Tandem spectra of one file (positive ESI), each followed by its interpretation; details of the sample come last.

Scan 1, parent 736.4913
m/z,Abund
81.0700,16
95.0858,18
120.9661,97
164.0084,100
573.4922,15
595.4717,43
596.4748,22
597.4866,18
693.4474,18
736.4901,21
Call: Ion formula C41H71NO8P+; adduct and structure open. A better scan would help confirm this. tR 5.4 min.

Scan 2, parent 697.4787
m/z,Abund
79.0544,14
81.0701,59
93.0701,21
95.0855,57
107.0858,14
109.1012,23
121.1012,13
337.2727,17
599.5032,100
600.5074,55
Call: A weak lead: PA 36:4, C39H69O8P, [M+H]+. tR 5.4 min.
Assigned peaks: 599.5032: C39H67O4+; 337.2727: C21H37O3+; 121.1012: C9H13+; 109.1012: C8H13+; 107.0858: C8H11+; 95.0855: C7H11+; 93.0701: C7H9+; 81.0701: C6H9+; 79.0544: C6H7+

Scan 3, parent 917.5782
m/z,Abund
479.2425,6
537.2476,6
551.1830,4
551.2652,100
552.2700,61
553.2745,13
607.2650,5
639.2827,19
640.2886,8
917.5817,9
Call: Best ion formula, uncertain: C56H77N4O7+. tR 5.5 min.
Chance of each structure for C56H76N4O7 [M+H]+: C=Cc1c(C)c2cc3nc(c4c5nc(cc6[nH]c(cc1[nH]2)c(C)c6CC)C(C)=C5C(=O)OC4(OC)C(=O)OC)C(CCC(=O)OCC=C(C)CCCC(C)CCCC(C)CCCC(C)C)C3C: 0.17; C=Cc1c2[nH]c(c1C)C=C1N=C(C(=C(O)C(=O)OC)C3=NC(=CC4=NC(=C2)C(C)=C4CC)C(C)=C3C(=O)OC)C(CCC(=O)OCC=C(C)CCCC(C)CCCC(C)CCCC(C)C)C1C: 0.06; something else: 0.77
Assigned peaks: 917.5817: precursor; 639.2827: C36H39N4O7+; 552.2700: C30H38N3O7+; 551.2652: C33H35N4O4+; 551.1830: C32H27N2O7+

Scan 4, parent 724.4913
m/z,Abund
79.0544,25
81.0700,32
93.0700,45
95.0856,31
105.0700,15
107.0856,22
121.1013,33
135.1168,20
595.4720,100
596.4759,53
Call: Best ion formula, uncertain: C40H71NO8P+. tR 5.5 min.
Assigned peaks: 135.1168: C10H15+; 121.1013: C9H13+; 107.0856: C8H11+; 105.0700: C8H9+; 95.0856: C7H11+; 93.0700: C7H9+; 81.0700: C6H9+; 79.0544: C6H7+

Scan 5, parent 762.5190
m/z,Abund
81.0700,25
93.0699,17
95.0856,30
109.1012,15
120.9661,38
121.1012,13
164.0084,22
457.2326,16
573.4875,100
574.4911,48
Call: Small ions: 121.1012 C9H13+, 109.1012 C8H13+, 95.0856 C7H11+, 93.0699 C7H9+, 81.0700 C6H9+. No formula scored well. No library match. tR 5.6 min.

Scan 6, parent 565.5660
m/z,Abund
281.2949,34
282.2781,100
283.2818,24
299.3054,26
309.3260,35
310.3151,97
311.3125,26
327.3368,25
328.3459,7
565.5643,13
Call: Likely N-[2-(hexadecanoylamino)ethyl]octadecanamide, CCCCCCCCCCCCCCCCCC(=O)NCCNC(=O)CCCCCCCCCCCCCCC or a close isomer (C36H72N2O2, [M+H]+). tR 5.6 min.
Chance of each structure for C36H72N2O2 [M+H]+: N-[2-(hexadecanoylamino)ethyl]octadecanamide, CCCCCCCCCCCCCCCCCC(=O)NCCNC(=O)CCCCCCCCCCCCCCC: 0.73; something else: 0.27
Assigned peaks: 565.5643: precursor; 327.3368: C20H43N2O+; 309.3260: C20H41N2+; 299.3054: C18H39N2O+; 282.2781: C18H36NO+; 281.2949: C18H37N2+

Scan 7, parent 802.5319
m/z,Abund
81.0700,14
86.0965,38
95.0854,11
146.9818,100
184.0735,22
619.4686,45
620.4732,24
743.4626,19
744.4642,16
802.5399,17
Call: Likely the lipid PC 36:5 (C44H78NO8P, [M+Na]+). A better scan would help confirm this. tR 5.7 min.
Assigned peaks: 802.5399: precursor; 743.4626: C41H69NaO8P+; 146.9818: C2H5NaO4P+; 95.0854: C7H11+; 86.0965: C5H12N+; 81.0700: C6H9+

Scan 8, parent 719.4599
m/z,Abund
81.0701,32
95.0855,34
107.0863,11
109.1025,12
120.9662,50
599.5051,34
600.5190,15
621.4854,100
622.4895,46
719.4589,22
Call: Best ion formula, uncertain: C39H69NaO8P+. tR 5.7 min.
Assigned peaks: 719.4589: precursor; 621.4854: C39H66NaO4+; 107.0863: C8H11+; 95.0855: C7H11+; 81.0701: C6H9+

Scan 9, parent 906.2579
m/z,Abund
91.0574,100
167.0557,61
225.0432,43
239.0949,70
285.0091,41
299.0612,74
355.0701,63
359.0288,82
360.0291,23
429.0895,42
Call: Likely siloxane background ion. tR 5.7 min.

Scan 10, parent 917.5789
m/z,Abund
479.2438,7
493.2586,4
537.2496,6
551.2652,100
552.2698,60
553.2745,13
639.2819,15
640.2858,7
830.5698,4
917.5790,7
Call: Best ion formula, uncertain: C56H77N4O7+. tR 5.7 min.
Chance of each structure for C56H76N4O7 [M+H]+: C=Cc1c(C)c2cc3nc(c4c5nc(cc6[nH]c(cc1[nH]2)c(C)c6CC)C(C)=C5C(=O)OC4(OC)C(=O)OC)C(CCC(=O)OCC=C(C)CCCC(C)CCCC(C)CCCC(C)C)C3C: 0.17; C=Cc1c2[nH]c(c1C)C=C1N=C(C(=C(O)C(=O)OC)C3=NC(=CC4=NC(=C2)C(C)=C4CC)C(C)=C3C(=O)OC)C(CCC(=O)OCC=C(C)CCCC(C)CCCC(C)CCCC(C)C)C1C: 0.06; something else: 0.77
Assigned peaks: 917.5790: precursor; 639.2819: C36H39N4O7+; 552.2698: C30H38N3O7+; 551.2652: C33H35N4O4+; 537.2496: C32H33N4O4+

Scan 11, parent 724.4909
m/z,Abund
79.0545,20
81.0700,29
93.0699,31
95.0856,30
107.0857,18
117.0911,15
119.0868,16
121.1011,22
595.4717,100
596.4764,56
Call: Best ion formula, uncertain: C40H71NO8P+. tR 5.7 min.
Assigned peaks: 121.1011: C9H13+; 117.0911: C6H13O2+; 107.0857: C8H11+; 95.0856: C7H11+; 93.0699: C7H9+; 81.0700: C6H9+; 79.0545: C6H7+

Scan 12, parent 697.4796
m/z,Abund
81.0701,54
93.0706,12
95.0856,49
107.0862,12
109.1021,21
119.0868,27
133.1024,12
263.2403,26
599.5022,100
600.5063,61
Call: A weak lead: PA 36:4, C39H69O8P, [M+H]+. tR 5.8 min.
Assigned peaks: 599.5022: C39H67O4+; 109.1021: C8H13+; 107.0862: C8H11+; 95.0856: C7H11+; 93.0706: C7H9+; 81.0701: C6H9+

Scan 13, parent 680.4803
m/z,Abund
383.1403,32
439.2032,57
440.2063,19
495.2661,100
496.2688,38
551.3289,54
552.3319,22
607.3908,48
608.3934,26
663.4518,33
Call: [M+NH4]+ of C42H63O4P, probably Tris(2,4-di-tert-butylphenyl)phosphate, CC(C)(C)c1ccc(OP(=O)(Oc2ccc(C(C)(C)C)cc2C(C)(C)C)Oc2ccc(C(C)(C)C)cc2C(C)(C)C)c(C(C)(C)C)c1. Class: Organic phosphoric acids and derivatives. tR 5.8 min.
Chance of each structure for C42H63O4P [M+NH4]+: Tris(2,4-di-tert-butylphenyl)phosphate, CC(C)(C)c1ccc(OP(=O)(Oc2ccc(C(C)(C)C)cc2C(C)(C)C)Oc2ccc(C(C)(C)C)cc2C(C)(C)C)c(C(C)(C)C)c1: 0.85; something else: 0.15
Assigned peaks: 663.4518: C42H64O4P+; 607.3908: C38H56O4P+; 551.3289: C34H48O4P+; 495.2661: C30H40O4P+; 439.2032: C26H32O4P+; 383.1403: C22H24O4P+

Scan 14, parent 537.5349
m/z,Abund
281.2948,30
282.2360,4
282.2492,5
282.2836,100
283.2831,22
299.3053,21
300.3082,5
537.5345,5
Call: Ion formula C34H69N2O2+; adduct and structure open. A better scan would help confirm this. Much of the strong signal is not assigned to this ion. tR 5.8 min.

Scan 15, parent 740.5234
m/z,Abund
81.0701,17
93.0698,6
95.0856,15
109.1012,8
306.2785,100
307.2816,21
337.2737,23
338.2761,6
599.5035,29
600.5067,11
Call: Ion C41H75NO8P+, likely [M+H]+ of C41H74NO8P; structure open. Class: Glycerophospholipids. tR 5.8 min.
Chance of each structure for C41H74NO8P [M+H]+: LNAPE 18:2/N-18:2, CCCCCC=CCC=CCCCCCCCC(=O)NCCOP(=O)(O)OCC(O)COC(=O)CCCCCCCC=CCC=CCCCCC: 0.30; something else: 0.70
Assigned peaks: 599.5035: C39H67O4+; 337.2737: C21H37O3+; 306.2785: C20H36NO+; 109.1012: C8H13+; 95.0856: C7H11+; 93.0698: C7H9+; 81.0701: C6H9+

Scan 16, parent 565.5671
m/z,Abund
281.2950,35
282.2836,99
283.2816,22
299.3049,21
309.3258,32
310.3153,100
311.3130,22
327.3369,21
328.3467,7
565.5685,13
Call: Ion formula C36H73N2O2+; adduct and structure open. A better scan would help confirm this. Much of the strong signal is not assigned to this ion. tR 5.8 min.

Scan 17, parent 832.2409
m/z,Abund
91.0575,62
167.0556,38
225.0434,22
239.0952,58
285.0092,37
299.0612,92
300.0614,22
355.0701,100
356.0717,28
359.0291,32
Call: Likely siloxane background ion. tR 5.8 min.

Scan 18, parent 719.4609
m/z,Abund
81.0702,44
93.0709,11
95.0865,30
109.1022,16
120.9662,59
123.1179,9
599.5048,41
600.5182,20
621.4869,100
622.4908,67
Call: Best ion formula, uncertain: C39H69NaO8P+. tR 5.8 min.
Assigned peaks: 622.4908: C39H67NaO4+•; 621.4869: C39H66NaO4+; 599.5048: C37H68NaO4+; 109.1022: C8H13+; 95.0865: C7H11+; 93.0709: C7H9+; 81.0702: C6H9+

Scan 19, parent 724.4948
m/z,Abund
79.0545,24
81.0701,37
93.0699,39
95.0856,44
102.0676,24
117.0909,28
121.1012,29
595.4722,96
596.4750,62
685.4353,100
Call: Small ions: 121.1012 C9H13+, 95.0856 C7H11+, 93.0699 C7H9+, 81.0701 C6H9+, 79.0545 C6H7+. No formula scored well. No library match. tR 5.8 min.

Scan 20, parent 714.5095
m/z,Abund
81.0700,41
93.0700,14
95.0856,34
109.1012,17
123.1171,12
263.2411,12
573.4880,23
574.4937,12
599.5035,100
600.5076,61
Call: Best ion formula, uncertain: C39H73NO8P+. tR 5.9 min.
Assigned peaks: 574.4937: C33H69NO4P+; 573.4880: C37H65O4+; 123.1171: C9H15+; 109.1012: C8H13+; 95.0856: C7H11+; 93.0700: C7H9+; 81.0700: C6H9+

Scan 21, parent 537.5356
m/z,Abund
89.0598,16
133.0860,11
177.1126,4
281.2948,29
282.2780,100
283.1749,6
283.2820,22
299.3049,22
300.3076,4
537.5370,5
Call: Tentatively N-[2-(hexadecanoylamino)ethyl]hexadecanamide, CCCCCCCCCCCCCCCC(=O)NCCNC(=O)CCCCCCCCCCCCCCC or a related isomer (C34H68N2O2, [M+H]+). Class: Fatty Acyls. tR 5.9 min.
Chance of each structure for C34H68N2O2 [M+H]+: N-[2-(hexadecanoylamino)ethyl]hexadecanamide, CCCCCCCCCCCCCCCC(=O)NCCNC(=O)CCCCCCCCCCCCCCC: 0.67; something else: 0.33
Assigned peaks: 537.5370: precursor; 299.3049: C18H39N2O+; 282.2780: C18H36NO+; 281.2948: C18H37N2+

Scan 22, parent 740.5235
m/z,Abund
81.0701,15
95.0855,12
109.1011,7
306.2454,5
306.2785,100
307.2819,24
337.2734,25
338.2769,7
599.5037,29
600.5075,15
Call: Tentatively LNAPE 18:2/N-18:2, CCCCCC=CCC=CCCCCCCCC(=O)NCCOP(=O)(O)OCC(O)COC(=O)CCCCCCCC=CCC=CCCCCC or a related isomer (C41H74NO8P, [M+H]+). tR 5.9 min.
Chance of each structure for C41H74NO8P [M+H]+: LNAPE 18:2/N-18:2, CCCCCC=CCC=CCCCCCCCC(=O)NCCOP(=O)(O)OCC(O)COC(=O)CCCCCCCC=CCC=CCCCCC: 0.64; something else: 0.36
Assigned peaks: 599.5037: C39H67O4+; 337.2734: C21H37O3+; 306.2785: C20H36NO+; 109.1011: C8H13+; 95.0855: C7H11+; 81.0701: C6H9+

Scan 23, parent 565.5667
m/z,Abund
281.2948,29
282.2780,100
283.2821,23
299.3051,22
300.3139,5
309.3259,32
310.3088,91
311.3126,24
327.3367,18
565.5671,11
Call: Likely N-[2-(hexadecanoylamino)ethyl]octadecanamide, CCCCCCCCCCCCCCCCCC(=O)NCCNC(=O)CCCCCCCCCCCCCCC or a close isomer (C36H72N2O2, [M+H]+). Class: Fatty Acyls. tR 5.9 min.
Chance of each structure for C36H72N2O2 [M+H]+: N-[2-(hexadecanoylamino)ethyl]octadecanamide, CCCCCCCCCCCCCCCCCC(=O)NCCNC(=O)CCCCCCCCCCCCCCC: 0.73; something else: 0.27
Assigned peaks: 565.5671: precursor; 327.3367: C20H43N2O+; 310.3088: C20H40NO+; 309.3259: C20H41N2+; 299.3051: C18H39N2O+; 282.2780: C18H36NO+; 281.2948: C18H37N2+

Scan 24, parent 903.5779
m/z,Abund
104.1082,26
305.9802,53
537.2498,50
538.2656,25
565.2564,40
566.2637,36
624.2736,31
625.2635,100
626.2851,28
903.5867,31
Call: No formula scored well. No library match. tR 5.9 min.

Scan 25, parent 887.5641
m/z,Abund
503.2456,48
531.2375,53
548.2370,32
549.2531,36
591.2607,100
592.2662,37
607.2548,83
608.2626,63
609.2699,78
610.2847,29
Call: Best ion formula, uncertain: C55H75N4O6+. Class: Tetrapyrroles and derivatives. A better scan would help confirm this. tR 5.9 min.
Chance of each structure for C55H74N4O6 [M+H]+: Bacteriochlorophyll B, CC=C1c2cc3[nH]c4c(c3C)C(=O)C(C(=O)OC)c4c3nc(cc4[nH]c(cc(n2)C1C)c(C(C)=O)c4C)C(C)C3CCC(=O)OCC=C(C)CCCC(C)CCCC(C)CCCC(C)C: 0.15; C=Cc1c2[nH]c(c1C)C=C1NC(=C3c4[nH]c(c(C)c4C(=O)C3C(=O)OC)C=c3[nH]c(c(C=O)c3CC)=C2)C(CCC(=O)OCC=C(C)CCCC(C)CCCC(C)CCCC(C)C)C1C: 0.05; something else: 0.80
Assigned peaks: 609.2699: C35H37N4O6+; 608.2626: C35H36N4O6+•; 607.2548: C35H35N4O6+; 591.2607: C35H35N4O5+; 549.2531: C33H33N4O4+; 531.2375: C33H31N4O3+

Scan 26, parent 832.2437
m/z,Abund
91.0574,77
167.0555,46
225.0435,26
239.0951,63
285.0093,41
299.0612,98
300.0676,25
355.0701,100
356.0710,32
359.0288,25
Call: Likely siloxane background ion. tR 5.9 min.

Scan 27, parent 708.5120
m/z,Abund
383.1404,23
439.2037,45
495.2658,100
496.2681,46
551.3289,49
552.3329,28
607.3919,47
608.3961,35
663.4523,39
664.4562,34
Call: Mass differences fit C2H7N to 663.4523. Ranked ion formulas (unconfirmed): C37H76NO7P2+, score 0.10. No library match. tR 6.0 min.

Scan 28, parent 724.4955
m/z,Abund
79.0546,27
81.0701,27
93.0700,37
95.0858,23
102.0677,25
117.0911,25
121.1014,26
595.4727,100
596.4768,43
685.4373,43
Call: Tentatively CCC=CCC=CCC=CCCCCCCCC(=O)OCC(COP(=O)(O)OC)OC(=O)CCCCCCCC=CCC=CCC=CCC or a related isomer (C40H67O8P, [M+NH4]+). A better scan would help confirm this. tR 6.0 min.
Chance of each structure for C40H67O8P [M+NH4]+: CCC=CCC=CCC=CCCCCCCCC(=O)OCC(COP(=O)(O)OC)OC(=O)CCCCCCCC=CCC=CCC=CCC: 0.58; something else: 0.42
Assigned peaks: 121.1014: C9H13+; 117.0911: C6H13O2+; 95.0858: C7H11+; 93.0700: C7H9+; 81.0701: C6H9+; 79.0546: C6H7+

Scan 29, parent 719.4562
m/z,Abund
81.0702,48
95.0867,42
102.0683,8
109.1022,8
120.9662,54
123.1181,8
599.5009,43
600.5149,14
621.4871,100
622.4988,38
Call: Small ions: 81.0702 C6H9+. No formula scored well. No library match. tR 6.0 min.

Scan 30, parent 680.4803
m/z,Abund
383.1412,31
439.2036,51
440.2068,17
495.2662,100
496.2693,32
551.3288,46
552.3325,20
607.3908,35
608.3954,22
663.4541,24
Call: [M+NH4]+ of C42H63O4P, probably Tris(2,4-di-tert-butylphenyl)phosphate, CC(C)(C)c1ccc(OP(=O)(Oc2ccc(C(C)(C)C)cc2C(C)(C)C)Oc2ccc(C(C)(C)C)cc2C(C)(C)C)c(C(C)(C)C)c1. tR 6.0 min.
Chance of each structure for C42H63O4P [M+NH4]+: Tris(2,4-di-tert-butylphenyl)phosphate, CC(C)(C)c1ccc(OP(=O)(Oc2ccc(C(C)(C)C)cc2C(C)(C)C)Oc2ccc(C(C)(C)C)cc2C(C)(C)C)c(C(C)(C)C)c1: 0.86; something else: 0.14
Assigned peaks: 663.4541: C42H64O4P+; 607.3908: C38H56O4P+; 551.3288: C34H48O4P+; 495.2662: C30H40O4P+; 439.2036: C26H32O4P+; 383.1412: C22H24O4P+

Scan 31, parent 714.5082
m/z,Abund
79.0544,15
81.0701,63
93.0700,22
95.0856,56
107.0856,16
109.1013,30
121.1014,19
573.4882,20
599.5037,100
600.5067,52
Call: Best ion formula, uncertain: C39H73NO8P+. tR 6.0 min.
Assigned peaks: 573.4882: C37H65O4+; 121.1014: C9H13+; 109.1013: C8H13+; 107.0856: C8H11+; 95.0856: C7H11+; 93.0700: C7H9+; 81.0701: C6H9+; 79.0544: C6H7+

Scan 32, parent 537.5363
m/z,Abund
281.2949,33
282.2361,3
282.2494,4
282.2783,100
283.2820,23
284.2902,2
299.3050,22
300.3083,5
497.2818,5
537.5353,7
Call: Tentatively N-[2-(hexadecanoylamino)ethyl]hexadecanamide, CCCCCCCCCCCCCCCC(=O)NCCNC(=O)CCCCCCCCCCCCCCC or a related isomer (C34H68N2O2, [M+H]+). Class: Fatty Acyls. tR 6.0 min.
Chance of each structure for C34H68N2O2 [M+H]+: N-[2-(hexadecanoylamino)ethyl]hexadecanamide, CCCCCCCCCCCCCCCC(=O)NCCNC(=O)CCCCCCCCCCCCCCC: 0.68; something else: 0.32
Assigned peaks: 537.5353: precursor; 299.3050: C18H39N2O+; 282.2783: C18H36NO+; 281.2949: C18H37N2+

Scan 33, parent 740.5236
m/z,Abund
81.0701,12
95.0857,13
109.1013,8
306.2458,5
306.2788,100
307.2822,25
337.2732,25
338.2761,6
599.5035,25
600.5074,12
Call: Ion C41H75NO8P+, likely [M+H]+ of C41H74NO8P; structure open. Class: Glycerophospholipids. tR 6.0 min.
Chance of each structure for C41H74NO8P [M+H]+: LNAPE 18:2/N-18:2, CCCCCC=CCC=CCCCCCCCC(=O)NCCOP(=O)(O)OCC(O)COC(=O)CCCCCCCC=CCC=CCCCCC: 0.30; something else: 0.70
Assigned peaks: 599.5035: C39H67O4+; 337.2732: C21H37O3+; 306.2788: C20H36NO+; 109.1013: C8H13+; 95.0857: C7H11+; 81.0701: C6H9+

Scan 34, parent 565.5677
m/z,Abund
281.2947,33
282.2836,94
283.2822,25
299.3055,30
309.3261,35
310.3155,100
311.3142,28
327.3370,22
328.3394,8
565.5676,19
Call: Ion formula C36H73N2O2+; adduct and structure open. A better scan would help confirm this. Much of the strong signal is not assigned to this ion. tR 6.0 min.

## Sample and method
Source: Zea mays with Bacillus subtilis
Mass spectrometer: Q-Exactive
Study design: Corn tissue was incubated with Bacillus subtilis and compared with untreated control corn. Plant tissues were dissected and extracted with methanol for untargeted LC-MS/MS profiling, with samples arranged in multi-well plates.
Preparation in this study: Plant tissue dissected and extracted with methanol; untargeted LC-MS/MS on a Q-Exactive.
This injection: extract: methanol; treatment: Bacillus subtilis inoculation; material: corn plant tissue
Project: Corn-Bacillus Interaction V
Tags: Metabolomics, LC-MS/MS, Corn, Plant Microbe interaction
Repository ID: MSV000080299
